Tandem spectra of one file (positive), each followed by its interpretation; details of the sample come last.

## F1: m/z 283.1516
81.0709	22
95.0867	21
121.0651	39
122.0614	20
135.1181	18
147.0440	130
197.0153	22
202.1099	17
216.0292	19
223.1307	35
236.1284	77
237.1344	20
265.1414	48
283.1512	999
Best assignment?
Ion formula probably C13H24NaO5+. A better scan would help confirm this. It comes off at 3.1 min.

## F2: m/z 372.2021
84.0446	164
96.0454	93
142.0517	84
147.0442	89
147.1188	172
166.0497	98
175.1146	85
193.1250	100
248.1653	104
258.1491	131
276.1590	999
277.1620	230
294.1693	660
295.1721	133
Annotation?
Ion formula probably C18H30NO7+. It comes off at 3.1 min.
Peak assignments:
  294.1693 C16H24NO4+
  276.1590 C16H22NO3+
  258.1491 C16H20NO2+
  248.1653 C15H22NO2+
  166.0497 C8H8NO3+
  147.0442 C9H7O2+
  96.0454 C5H6NO+
  84.0446 C4H6NO+

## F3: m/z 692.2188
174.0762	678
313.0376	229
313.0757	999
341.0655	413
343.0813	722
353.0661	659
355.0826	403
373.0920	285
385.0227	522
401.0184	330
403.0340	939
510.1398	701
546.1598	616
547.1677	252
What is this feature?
C32H38NO16+; most likely C32H37NO16 as [M+H]+. No structure assigned. It comes off at 3.1 min.
Peak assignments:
  547.1677 C23H31O15+
  546.1598 C26H28NO12+
  510.1398 C26H24NO10+
  403.0340 C11H15O16+
  401.0184 C11H13O16+
  385.0227 C11H13O15+
  373.0920 C19H17O8+
  355.0826 C19H15O7+
  353.0661 C19H13O7+
  343.0813 C18H15O7+
  341.0655 C18H13O7+
  313.0757 C10H17O11+
  174.0762 C7H12NO4+

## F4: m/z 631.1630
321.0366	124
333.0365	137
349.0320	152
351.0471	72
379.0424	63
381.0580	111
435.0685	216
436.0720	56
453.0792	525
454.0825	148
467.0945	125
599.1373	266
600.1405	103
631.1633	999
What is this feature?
Tentatively COc1cc2oc(-c3ccc(O)c(O)c3)cc(=O)c2c(O)c1C1OC(CO)C(O)C(O)C1OC1OC(C)C(O)C(O)C1O or a related isomer (C28H32O15, [M+Na]+). It comes off at 3.0 min.
Peak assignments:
  631.1633 precursor
  599.1373 C27H28NaO14+
  467.0945 C22H20NaO10+
  453.0792 C21H18NaO10+
  435.0685 C21H16NaO9+
  381.0580 C18H14NaO8+
  379.0424 C18H12NaO8+
  351.0471 C17H12NaO7+
  349.0320 C17H10NaO7+
  333.0365 C17H10NaO6+
  321.0366 C16H10NaO6+

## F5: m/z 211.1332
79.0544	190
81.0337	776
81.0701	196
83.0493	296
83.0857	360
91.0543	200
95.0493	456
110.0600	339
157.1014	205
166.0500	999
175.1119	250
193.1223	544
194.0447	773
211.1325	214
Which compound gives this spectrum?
Ion formula C12H19O3+; adduct and structure open. It comes off at 3.1 min.
Peak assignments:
  211.1325 precursor
  193.1223 C12H17O2+
  175.1119 C12H15O+
  157.1014 C12H13+
  95.0493 C6H7O+
  91.0543 C7H7+
  83.0857 C6H11+
  83.0493 C5H7O+
  81.0701 C6H9+
  81.0337 C5H5O+
  79.0544 C6H7+

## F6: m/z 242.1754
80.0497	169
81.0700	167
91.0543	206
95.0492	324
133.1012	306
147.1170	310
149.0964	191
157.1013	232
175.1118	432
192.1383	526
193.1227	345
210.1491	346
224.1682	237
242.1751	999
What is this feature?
C13H24NO3+; most likely C13H23NO3 as [M+H]+. No structure assigned. It comes off at 3.0 min.
Peak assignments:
  242.1751 precursor
  210.1491 C12H20NO2+
  193.1227 C12H17O2+
  192.1383 C12H18NO+
  175.1118 C12H15O+
  157.1013 C12H13+
  149.0964 C10H13O+
  147.1170 C11H15+
  133.1012 C10H13+
  95.0492 C6H7O+
  91.0543 C7H7+
  81.0700 C6H9+
  80.0497 C5H6N+

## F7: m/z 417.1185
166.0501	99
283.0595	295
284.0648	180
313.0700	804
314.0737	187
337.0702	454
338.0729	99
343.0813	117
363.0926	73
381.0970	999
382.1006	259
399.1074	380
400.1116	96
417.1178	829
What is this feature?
Tentatively CC1OC(c2c(O)cc(O)c3c(=O)cc(-c4ccc(O)cc4)oc23)C(O)C(O)C1O or a related isomer (C21H20O9, [M+H]+). Class: Flavonoids. It comes off at 3.1 min.
Structure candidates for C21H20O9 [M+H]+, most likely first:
  CC1OC(c2c(O)cc(O)c3c(=O)cc(-c4ccc(O)cc4)oc23)C(O)C(O)C1O (28%)
  other (72%)
Peak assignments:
  417.1178 precursor
  399.1074 C21H19O8+
  381.0970 C21H17O7+
  343.0813 C18H15O7+
  337.0702 C19H13O6+
  313.0700 C17H13O6+
  283.0595 C16H11O5+

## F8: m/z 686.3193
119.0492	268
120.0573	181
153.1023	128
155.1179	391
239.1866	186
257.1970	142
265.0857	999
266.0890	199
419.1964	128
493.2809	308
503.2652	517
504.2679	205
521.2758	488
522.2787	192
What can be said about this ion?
No confident match or formula. It comes off at 3.1 min.

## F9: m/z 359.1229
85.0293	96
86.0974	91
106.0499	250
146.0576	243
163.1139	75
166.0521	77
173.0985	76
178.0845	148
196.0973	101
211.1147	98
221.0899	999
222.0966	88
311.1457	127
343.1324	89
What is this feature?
Fragments with one fitting formula: 106.0499 C3H8NO3+, 86.0974 C5H12N+, 85.0293 C4H5O2+. It comes off at 3.1 min.

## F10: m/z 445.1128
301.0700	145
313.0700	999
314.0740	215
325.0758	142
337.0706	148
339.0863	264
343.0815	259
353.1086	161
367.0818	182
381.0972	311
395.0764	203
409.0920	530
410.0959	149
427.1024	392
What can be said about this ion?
C22H21O10+; most likely C22H20O10 as [M+H]+. No structure assigned. It comes off at 3.1 min.
Peak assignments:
  427.1024 C22H19O9+
  409.0920 C22H17O8+
  395.0764 C21H15O8+
  381.0972 C21H17O7+
  367.0818 C20H15O7+
  343.0815 C18H15O7+
  339.0863 C19H15O6+
  337.0706 C19H13O6+
  313.0700 C17H13O6+
  301.0700 C16H13O6+

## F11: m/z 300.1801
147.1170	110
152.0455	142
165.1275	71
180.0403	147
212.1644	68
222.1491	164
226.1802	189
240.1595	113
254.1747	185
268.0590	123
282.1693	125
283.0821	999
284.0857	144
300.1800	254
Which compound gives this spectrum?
Ion formula probably C15H26NO5+. Much of the strong signal is not assigned to this ion. It comes off at 3.0 min.

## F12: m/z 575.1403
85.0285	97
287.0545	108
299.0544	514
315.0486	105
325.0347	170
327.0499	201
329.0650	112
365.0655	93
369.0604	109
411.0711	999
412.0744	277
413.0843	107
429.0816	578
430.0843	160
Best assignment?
C27H27O14+; most likely C27H26O14 as [M+H]+. No structure assigned. It comes off at 3.1 min.
Peak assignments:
  429.0816 C21H17O10+
  413.0843 C21H17O9+
  411.0711 C21H15O9+
  369.0604 C19H13O8+
  365.0655 C20H13O7+
  329.0650 C17H13O7+
  327.0499 C17H11O7+
  325.0347 C17H9O7+
  315.0486 C16H11O7+
  299.0544 C16H11O6+
  287.0545 C15H11O6+
  85.0285 C4H5O2+

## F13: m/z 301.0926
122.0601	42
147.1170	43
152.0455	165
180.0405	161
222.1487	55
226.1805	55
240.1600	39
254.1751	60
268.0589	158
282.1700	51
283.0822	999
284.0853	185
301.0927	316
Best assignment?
Ion formula probably C14H13N4O4+. It comes off at 3.0 min.
Peak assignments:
  301.0927 precursor
  283.0822 C14H11N4O3+
  268.0589 C13H8N4O3+•
  180.0405 C7H6N3O3+
  152.0455 C6H6N3O2+
  122.0601 C7H8NO+

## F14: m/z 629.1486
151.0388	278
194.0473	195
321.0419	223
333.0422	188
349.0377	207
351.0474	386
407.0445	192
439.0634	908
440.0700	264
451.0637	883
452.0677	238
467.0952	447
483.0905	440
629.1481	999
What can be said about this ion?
C28H30NaO15+; most likely C28H30O15 as [M+Na]+. No structure assigned. This ion alone may not settle the call. It comes off at 3.1 min.
Peak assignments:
  629.1481 precursor
  483.0905 C22H20NaO11+
  467.0952 C22H20NaO10+
  451.0637 C21H16NaO10+
  440.0700 C20H17NaO10+•
  351.0474 C17H12NaO7+
  349.0377 C10H14NaO12+
  333.0422 C10H14NaO11+
  321.0419 C9H14NaO11+
  151.0388 C8H7O3+

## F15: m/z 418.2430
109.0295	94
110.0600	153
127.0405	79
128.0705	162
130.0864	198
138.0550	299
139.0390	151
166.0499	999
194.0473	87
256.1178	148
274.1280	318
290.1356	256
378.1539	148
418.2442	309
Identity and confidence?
Ion formula probably C20H36NO8+. This spectrum alone may not be enough to confirm it. It comes off at 3.0 min.
Peak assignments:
  418.2442 precursor
  274.1280 C12H20NO6+
  256.1178 C12H18NO5+
  166.0499 C8H8NO3+
  139.0390 C7H7O3+

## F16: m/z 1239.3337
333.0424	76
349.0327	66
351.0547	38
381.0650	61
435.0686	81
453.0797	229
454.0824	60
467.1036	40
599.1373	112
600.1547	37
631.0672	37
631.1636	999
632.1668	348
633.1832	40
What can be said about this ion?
Ion formula probably C56H64NaO30+. Much of the strong signal is not assigned to this ion. It comes off at 3.0 min.

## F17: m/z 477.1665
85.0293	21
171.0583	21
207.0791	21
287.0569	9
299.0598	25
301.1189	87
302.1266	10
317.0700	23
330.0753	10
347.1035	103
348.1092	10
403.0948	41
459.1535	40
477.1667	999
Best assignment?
Ion formula probably C21H30N2NaO7S+. It comes off at 3.1 min.
Structure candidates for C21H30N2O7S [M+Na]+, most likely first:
  COc1cc(C=CC(=O)SCCNC(=O)CCNC(=O)C(O)C(C)(C)CO)ccc1O (in silico) (11%)
  other (89%)
Peak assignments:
  477.1667 precursor
  459.1535 C21H28N2NaO6S+
  403.0948 C17H20N2NaO6S+
  347.1035 C15H20N2NaO4S+
  317.0700 C13H17O7S+
  302.1266 C10H24NO7S+
  299.0598 C13H15O6S+
  171.0583 C7H11N2OS+
  85.0293 C4H5O2+

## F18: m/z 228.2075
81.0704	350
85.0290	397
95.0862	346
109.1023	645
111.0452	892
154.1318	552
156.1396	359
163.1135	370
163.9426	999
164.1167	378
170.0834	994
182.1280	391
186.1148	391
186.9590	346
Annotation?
Ion formula probably C12H26N3O+. A better scan would help confirm this. It comes off at 3.0 min.

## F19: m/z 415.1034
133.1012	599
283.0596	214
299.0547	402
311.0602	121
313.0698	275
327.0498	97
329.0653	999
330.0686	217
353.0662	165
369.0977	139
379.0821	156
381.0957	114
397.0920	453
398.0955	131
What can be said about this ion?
C21H19O9+; most likely C21H18O9 as [M+H]+. No structure assigned. It comes off at 3.2 min.
Peak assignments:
  397.0920 C21H17O8+
  379.0821 C21H15O7+
  369.0977 C20H17O7+
  353.0662 C19H13O7+
  329.0653 C17H13O7+
  327.0498 C17H11O7+
  313.0698 C17H13O6+
  299.0547 C16H11O6+
  283.0596 C16H11O5+
  133.1012 C10H13+

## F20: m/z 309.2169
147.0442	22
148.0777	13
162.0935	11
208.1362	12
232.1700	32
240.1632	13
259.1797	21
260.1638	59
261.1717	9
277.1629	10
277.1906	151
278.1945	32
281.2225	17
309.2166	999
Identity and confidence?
Ion formula probably C17H29N2O3+. A better scan would help confirm this. It comes off at 3.1 min.
Peak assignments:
  309.2166 precursor
  281.2225 C16H29N2O2+
  277.1906 C16H25N2O2+
  260.1638 C16H22NO2+
  259.1797 C16H23N2O+
  232.1700 C15H22NO+
  147.0442 C9H7O2+

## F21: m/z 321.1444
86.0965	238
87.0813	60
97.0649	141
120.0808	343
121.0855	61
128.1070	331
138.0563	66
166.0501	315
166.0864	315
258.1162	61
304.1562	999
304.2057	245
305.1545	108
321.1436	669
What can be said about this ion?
Fragments with one fitting formula: 120.0808 C8H10N+, 87.0813 C5H11O+, 86.0965 C5H12N+. It comes off at 3.2 min.

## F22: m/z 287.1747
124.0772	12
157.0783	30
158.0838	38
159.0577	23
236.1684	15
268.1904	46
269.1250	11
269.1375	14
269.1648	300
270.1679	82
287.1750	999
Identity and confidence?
Ion formula probably C17H23N2O2+. It comes off at 3.0 min.
Peak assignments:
  287.1750 precursor
  269.1648 C17H21N2O+
  158.0838 C10H10N2+•

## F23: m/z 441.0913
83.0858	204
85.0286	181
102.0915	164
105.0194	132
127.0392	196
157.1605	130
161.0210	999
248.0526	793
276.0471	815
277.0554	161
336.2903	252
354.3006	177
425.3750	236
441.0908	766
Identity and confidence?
Fragments with one fitting formula: 85.0286 C4H5O2+, 83.0858 C6H11+. It comes off at 3.0 min.

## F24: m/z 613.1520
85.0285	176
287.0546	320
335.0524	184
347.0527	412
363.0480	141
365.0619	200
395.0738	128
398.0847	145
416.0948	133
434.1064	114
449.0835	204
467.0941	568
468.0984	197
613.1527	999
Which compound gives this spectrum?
C28H30NaO14+; most likely C28H30O14 as [M+Na]+. No structure assigned. It comes off at 3.2 min.
Peak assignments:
  613.1527 precursor
  467.0941 C22H20NaO10+
  449.0835 C22H18NaO9+
  434.1064 C17H22O13+•
  365.0619 C18H14NaO7+
  347.0527 C18H12NaO6+
  335.0524 C17H12NaO6+
  85.0285 C4H5O2+

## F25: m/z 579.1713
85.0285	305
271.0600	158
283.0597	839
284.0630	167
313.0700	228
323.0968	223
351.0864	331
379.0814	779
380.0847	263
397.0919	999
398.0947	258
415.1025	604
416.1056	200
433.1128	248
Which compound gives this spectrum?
[M+H]+ of C27H30O14; probably isovitexin 2''-O-rhamnoside, CC1OC(OC2C(c3c(O)cc4oc(-c5ccc(O)cc5)cc(=O)c4c3O)OC(CO)C(O)C2O)C(O)C(O)C1O or a near isomer. It comes off at 3.0 min.
Peak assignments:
  433.1128 C21H21O10+
  415.1025 C21H19O9+
  397.0919 C21H17O8+
  351.0864 C20H15O6+
  323.0968 C12H19O10+
  313.0700 C17H13O6+
  283.0597 C16H11O5+
  271.0600 C15H11O5+
  85.0285 C4H5O2+

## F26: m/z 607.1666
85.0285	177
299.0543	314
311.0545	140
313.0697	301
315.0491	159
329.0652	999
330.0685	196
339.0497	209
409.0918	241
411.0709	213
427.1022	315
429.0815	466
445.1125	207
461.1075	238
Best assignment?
C28H31O15+; most likely C28H30O15 as [M+H]+. No structure assigned. It comes off at 3.1 min.
Peak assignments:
  461.1075 C22H21O11+
  445.1125 C22H21O10+
  429.0815 C21H17O10+
  427.1022 C22H19O9+
  411.0709 C21H15O9+
  409.0918 C22H17O8+
  339.0497 C18H11O7+
  329.0652 C17H13O7+
  315.0491 C16H11O7+
  313.0697 C17H13O6+
  311.0545 C17H11O6+
  299.0543 C16H11O6+
  85.0285 C4H5O2+

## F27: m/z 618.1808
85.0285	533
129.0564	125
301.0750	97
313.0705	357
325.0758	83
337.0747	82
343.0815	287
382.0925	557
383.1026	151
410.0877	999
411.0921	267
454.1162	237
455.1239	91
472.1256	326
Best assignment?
C29H32NO14+; most likely C29H31NO14 as [M+H]+. No structure assigned. It comes off at 3.0 min.
Peak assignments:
  472.1256 C23H22NO10+
  454.1162 C23H20NO9+
  410.0877 C21H16NO8+
  383.1026 C20H17NO7+•
  382.0925 C20H16NO7+
  343.0815 C18H15O7+
  337.0747 C12H17O11+
  325.0758 C11H17O11+
  313.0705 C17H13O6+
  301.0750 C9H17O11+
  129.0564 C9H7N+•
  85.0285 C4H5O2+

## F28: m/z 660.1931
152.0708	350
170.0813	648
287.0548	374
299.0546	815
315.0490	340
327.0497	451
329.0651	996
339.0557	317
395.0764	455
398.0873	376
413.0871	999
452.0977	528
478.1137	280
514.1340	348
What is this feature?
Ion formula probably C31H34NO15+. This ion alone may not settle the call. It comes off at 3.1 min.
Peak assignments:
  514.1340 C25H24NO11+
  478.1137 C25H20NO9+
  452.0977 C23H18NO9+
  413.0871 C21H17O9+
  398.0873 C20H16NO8+
  395.0764 C21H15O8+
  339.0557 C11H15O12+
  329.0651 C17H13O7+
  327.0497 C17H11O7+
  315.0490 C16H11O7+
  299.0546 C16H11O6+
  287.0548 C15H11O6+
  170.0813 C8H12NO3+
  152.0708 C8H10NO2+

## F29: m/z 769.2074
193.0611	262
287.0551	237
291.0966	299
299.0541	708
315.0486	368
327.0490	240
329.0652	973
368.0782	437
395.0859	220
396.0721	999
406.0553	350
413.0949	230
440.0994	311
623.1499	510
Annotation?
Mass differences fit C6H10O4 to 623.1499. It comes off at 3.2 min.

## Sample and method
Sample origin: Zea mays
MS platform: Q-Exactive
Preparation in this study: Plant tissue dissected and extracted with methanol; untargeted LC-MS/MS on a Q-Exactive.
Treatment: untreated control
Material: corn plant tissue
Extract: methanol
Project: Corn-Bacillus Interaction V
